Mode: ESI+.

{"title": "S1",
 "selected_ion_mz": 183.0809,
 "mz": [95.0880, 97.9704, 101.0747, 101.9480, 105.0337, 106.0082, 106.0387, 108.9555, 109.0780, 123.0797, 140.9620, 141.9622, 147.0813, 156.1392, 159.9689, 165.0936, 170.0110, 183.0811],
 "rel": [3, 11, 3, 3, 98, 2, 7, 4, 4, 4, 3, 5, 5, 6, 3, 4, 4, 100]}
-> Likely Benzophenone, O=C(c1ccccc1)c1ccccc1 (C13H10O, [M+H]+). Class: Benzene and substituted derivatives. A better scan would help confirm this. Confidence 0.81. It comes off at 316 s.
Peaks: 183.0811: C13H11O+ precursor | 105.0337: C7H5O+ benzoyl
Candidates for C13H10O [M+H]+, with the chance of each: Benzophenone, O=C(c1ccccc1)c1ccccc1 81% | not listed 19%

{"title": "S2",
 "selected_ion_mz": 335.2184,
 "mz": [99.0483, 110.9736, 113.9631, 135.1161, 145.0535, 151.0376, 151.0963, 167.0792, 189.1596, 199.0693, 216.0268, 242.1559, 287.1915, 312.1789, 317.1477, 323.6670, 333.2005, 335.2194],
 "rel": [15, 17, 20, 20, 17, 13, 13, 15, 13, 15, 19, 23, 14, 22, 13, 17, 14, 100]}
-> Ion formula probably C18H32NaO4+. A better scan would help confirm this. Some main peaks are unassigned, so the spectrum may be mixed. It comes off at 321 s.

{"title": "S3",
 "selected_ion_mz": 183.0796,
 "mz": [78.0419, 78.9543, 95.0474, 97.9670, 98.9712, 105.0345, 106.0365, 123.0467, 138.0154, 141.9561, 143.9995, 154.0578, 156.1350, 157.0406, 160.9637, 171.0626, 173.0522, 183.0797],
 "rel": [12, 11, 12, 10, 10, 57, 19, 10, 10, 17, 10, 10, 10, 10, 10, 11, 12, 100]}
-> Ion formula probably C13H11O+. A better scan would help confirm this. It comes off at 312 s.

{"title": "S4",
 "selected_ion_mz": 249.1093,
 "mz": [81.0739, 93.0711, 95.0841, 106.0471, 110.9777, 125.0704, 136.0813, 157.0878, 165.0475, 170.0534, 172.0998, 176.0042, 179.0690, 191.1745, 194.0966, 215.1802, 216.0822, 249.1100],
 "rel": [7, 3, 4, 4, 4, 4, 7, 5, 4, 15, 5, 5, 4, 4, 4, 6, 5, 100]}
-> Ion formula probably C12H18NaO4+. A better scan would help confirm this. It comes off at 318 s.

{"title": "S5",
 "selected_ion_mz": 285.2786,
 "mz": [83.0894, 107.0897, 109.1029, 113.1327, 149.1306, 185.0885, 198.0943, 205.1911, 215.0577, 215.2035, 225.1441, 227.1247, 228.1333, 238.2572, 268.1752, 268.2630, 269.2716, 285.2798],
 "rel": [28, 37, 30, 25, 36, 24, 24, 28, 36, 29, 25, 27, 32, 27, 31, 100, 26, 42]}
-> Ion formula probably C18H37O2+. Some main peaks are unassigned, so the spectrum may be mixed. It comes off at 318 s.

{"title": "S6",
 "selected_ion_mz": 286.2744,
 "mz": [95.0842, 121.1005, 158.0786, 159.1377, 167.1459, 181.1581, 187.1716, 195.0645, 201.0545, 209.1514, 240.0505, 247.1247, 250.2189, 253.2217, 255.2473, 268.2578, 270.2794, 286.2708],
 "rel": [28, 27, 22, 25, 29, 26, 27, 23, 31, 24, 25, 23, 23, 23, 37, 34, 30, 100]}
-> No formula scored well. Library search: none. It comes off at 313 s.

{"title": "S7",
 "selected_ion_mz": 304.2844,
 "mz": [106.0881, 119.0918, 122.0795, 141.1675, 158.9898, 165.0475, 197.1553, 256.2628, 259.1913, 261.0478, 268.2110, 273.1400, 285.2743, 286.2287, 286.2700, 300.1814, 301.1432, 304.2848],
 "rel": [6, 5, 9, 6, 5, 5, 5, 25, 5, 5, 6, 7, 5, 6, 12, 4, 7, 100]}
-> Ion formula probably C17H38NO3+. It comes off at 308 s.

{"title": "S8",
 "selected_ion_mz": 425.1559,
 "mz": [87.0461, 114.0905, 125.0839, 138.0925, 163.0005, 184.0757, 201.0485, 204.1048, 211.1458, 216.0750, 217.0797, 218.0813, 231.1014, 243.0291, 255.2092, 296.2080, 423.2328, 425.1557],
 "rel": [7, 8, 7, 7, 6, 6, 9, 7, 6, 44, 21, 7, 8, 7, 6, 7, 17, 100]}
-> Ion formula probably C22H26NaO7+. A better scan would help confirm this. It comes off at 320 s.

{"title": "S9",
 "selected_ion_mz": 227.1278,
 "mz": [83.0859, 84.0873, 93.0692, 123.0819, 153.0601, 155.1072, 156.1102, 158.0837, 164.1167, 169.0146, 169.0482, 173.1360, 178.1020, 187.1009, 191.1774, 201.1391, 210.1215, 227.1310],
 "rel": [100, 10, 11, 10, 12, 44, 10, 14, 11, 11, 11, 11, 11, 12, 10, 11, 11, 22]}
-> C12H19O4+; most likely C12H18O4 as [M+H]+. No structure assigned. It comes off at 320 s.

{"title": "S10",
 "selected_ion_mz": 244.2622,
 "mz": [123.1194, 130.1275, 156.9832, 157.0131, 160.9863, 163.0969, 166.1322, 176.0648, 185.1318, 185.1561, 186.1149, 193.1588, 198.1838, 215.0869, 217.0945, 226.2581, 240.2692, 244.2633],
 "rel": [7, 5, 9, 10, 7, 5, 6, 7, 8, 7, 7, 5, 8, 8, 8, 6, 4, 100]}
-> Ion formula probably C15H34NO+. A better scan would help confirm this. It comes off at 306 s.

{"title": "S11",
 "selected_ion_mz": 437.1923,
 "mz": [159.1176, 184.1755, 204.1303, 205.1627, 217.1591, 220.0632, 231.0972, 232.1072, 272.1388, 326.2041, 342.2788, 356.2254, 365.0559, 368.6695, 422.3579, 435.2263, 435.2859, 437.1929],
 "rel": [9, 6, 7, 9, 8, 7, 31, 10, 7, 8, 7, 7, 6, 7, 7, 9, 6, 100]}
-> Ion formula probably C24H30NaO6+. This ion alone may not settle the call. It comes off at 313 s.

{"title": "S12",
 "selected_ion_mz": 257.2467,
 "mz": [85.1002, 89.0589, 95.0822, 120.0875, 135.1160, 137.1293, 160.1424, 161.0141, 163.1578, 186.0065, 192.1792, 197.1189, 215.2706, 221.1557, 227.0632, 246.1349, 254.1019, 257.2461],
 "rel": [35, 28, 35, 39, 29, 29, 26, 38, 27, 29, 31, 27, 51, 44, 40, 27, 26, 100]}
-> Ion formula probably C16H33O2+. A better scan would help confirm this. Some main peaks are unassigned, so the spectrum may be mixed. It comes off at 305 s.

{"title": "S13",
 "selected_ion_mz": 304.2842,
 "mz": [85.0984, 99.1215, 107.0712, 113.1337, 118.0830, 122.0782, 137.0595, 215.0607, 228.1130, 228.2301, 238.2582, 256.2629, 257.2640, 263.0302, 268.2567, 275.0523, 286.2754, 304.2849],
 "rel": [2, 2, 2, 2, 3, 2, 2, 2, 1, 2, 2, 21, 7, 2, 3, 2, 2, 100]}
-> Ion formula probably C17H38NO3+. Confidence 0.60. It comes off at 310 s.
Peaks: 304.2849: C17H38NO3+ precursor | 286.2754: C17H36NO2+ (H2O lost) | 256.2629: C16H34NO+ (CH4O2 lost) | 107.0712: C4H11O3+

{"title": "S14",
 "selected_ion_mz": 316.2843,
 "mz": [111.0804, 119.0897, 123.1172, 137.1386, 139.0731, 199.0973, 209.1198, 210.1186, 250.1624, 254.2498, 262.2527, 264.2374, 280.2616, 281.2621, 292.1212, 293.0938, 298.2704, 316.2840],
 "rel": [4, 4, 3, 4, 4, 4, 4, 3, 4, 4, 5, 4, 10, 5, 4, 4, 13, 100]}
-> Ion formula probably C18H38NO3+. It comes off at 313 s.

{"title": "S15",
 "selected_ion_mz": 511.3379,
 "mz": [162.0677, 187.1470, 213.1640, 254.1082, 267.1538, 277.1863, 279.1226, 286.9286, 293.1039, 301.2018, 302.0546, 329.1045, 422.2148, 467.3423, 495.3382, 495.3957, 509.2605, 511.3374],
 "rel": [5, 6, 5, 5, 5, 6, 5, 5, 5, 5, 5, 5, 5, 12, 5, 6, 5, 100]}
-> Ion formula C30H48NaO5+; adduct and structure open. This ion alone may not settle the call. It comes off at 316 s.

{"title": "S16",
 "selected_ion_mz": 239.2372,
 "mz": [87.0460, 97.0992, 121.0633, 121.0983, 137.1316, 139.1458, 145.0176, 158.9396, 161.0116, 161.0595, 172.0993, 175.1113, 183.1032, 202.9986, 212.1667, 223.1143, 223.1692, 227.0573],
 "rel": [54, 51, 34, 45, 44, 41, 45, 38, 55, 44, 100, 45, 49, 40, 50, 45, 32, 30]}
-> Ion formula probably C16H31O+. Some main peaks are unassigned, so the spectrum may be mixed. It comes off at 308 s.

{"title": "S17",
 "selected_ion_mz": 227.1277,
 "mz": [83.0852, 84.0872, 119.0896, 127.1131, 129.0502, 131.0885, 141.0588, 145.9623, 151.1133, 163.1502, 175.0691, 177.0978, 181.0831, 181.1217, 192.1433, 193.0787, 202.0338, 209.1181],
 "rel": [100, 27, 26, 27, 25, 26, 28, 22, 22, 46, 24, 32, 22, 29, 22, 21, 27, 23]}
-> C12H19O4+; most likely C12H18O4 as [M+H]+. No structure assigned. Some main peaks are unassigned, so the spectrum may be mixed. It comes off at 319 s.

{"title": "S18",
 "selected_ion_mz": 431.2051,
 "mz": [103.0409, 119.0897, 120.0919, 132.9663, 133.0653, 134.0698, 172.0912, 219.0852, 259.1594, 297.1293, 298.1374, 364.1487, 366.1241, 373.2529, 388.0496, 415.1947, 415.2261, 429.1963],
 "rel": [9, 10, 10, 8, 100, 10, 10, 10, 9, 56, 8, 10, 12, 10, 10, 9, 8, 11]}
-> Ion formula probably C24H31O7+. A better scan would help confirm this. Confidence 0.72. It comes off at 312 s.
Peaks: 297.1293: C22H17O+ | 219.0852: C9H15O6+ | 133.0653: C9H9O+

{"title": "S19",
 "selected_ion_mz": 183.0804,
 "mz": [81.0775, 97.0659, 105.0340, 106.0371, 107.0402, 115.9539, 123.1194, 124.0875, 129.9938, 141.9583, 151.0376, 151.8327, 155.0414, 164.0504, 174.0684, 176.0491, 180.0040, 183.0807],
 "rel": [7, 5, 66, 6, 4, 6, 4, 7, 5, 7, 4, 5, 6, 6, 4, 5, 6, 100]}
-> [M+H]+ of C13H10O; a weak lead is Benzophenone, O=C(c1ccccc1)c1ccccc1 or something close to it. Confidence 0.61. It comes off at 313 s.
Peaks: 183.0807: C13H11O+ precursor | 105.0340: C7H5O+ (C6H6 lost)
Candidates for C13H10O [M+H]+, with the chance of each: Benzophenone, O=C(c1ccccc1)c1ccccc1 44% | Atractylodin, CC=CC#CC#CC=Cc1ccco1 6% | not listed 50%

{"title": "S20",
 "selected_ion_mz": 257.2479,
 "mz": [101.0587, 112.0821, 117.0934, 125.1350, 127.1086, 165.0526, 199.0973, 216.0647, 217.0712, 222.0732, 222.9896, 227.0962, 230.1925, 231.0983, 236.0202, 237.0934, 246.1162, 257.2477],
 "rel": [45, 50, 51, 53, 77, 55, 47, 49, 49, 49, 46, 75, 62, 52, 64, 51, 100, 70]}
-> Ion formula probably C16H33O2+. Some main peaks are unassigned, so the spectrum may be mixed. It comes off at 302 s.

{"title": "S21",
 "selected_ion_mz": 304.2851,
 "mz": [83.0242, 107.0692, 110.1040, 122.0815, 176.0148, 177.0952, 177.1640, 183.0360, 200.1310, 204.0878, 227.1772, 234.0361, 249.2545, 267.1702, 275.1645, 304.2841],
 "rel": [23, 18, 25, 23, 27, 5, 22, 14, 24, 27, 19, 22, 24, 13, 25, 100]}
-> Ion formula probably C17H38NO3+. A better scan would help confirm this. Some main peaks are unassigned, so the spectrum may be mixed. It comes off at 303 s.

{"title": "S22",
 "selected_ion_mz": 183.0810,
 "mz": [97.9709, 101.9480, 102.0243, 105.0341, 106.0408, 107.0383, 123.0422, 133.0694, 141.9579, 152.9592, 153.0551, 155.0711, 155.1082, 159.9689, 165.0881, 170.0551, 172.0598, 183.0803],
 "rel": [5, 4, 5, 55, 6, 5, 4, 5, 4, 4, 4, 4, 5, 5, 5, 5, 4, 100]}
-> [M+H]+ of C13H10O; best candidate, uncertain: Benzophenone, O=C(c1ccccc1)c1ccccc1. Confidence 0.57. It comes off at 317 s.
Peaks: 183.0803: C13H11O+ precursor | 106.0408: C7H6O+• | 105.0341: C7H5O+ (C6H6 lost)
Candidates for C13H10O [M+H]+, with the chance of each: Benzophenone, O=C(c1ccccc1)c1ccccc1 57% | Atractylodin, CC=CC#CC#CC=Cc1ccco1 6% | not listed 37%

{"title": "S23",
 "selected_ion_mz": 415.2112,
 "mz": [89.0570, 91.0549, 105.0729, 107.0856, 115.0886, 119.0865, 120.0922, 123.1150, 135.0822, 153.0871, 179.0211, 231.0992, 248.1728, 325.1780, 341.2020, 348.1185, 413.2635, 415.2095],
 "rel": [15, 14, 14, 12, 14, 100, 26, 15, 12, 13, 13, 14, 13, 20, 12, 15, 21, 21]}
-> Ion formula probably C24H31O6+. It comes off at 313 s.

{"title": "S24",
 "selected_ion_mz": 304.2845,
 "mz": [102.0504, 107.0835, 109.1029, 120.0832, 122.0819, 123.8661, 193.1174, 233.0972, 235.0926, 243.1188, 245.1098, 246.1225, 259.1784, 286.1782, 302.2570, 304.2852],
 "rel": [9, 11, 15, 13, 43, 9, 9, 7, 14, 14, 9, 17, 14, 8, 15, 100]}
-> Ion formula probably C17H38NO3+. A better scan would help confirm this. It comes off at 305 s.

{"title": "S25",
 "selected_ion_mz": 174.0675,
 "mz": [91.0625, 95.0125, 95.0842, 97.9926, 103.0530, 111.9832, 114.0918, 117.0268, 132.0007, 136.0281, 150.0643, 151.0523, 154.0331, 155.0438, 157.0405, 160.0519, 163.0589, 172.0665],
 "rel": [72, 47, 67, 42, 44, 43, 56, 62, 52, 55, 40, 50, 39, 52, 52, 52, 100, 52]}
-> Neutral losses: NH3 to 157.0405. Low-mass fragments fit 114.0918 C6H12NO+, 95.0125 C5H3O2+. No formula scored well. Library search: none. It comes off at 303 s.

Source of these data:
Organism: Homo sapiens
Instrument: maXis
Study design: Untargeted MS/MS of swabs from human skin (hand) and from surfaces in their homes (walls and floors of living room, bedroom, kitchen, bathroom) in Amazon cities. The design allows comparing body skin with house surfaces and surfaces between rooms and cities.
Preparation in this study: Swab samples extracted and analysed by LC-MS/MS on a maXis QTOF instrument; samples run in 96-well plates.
Material: skin of right hand
Dataset: Amazon skin and environmental samples
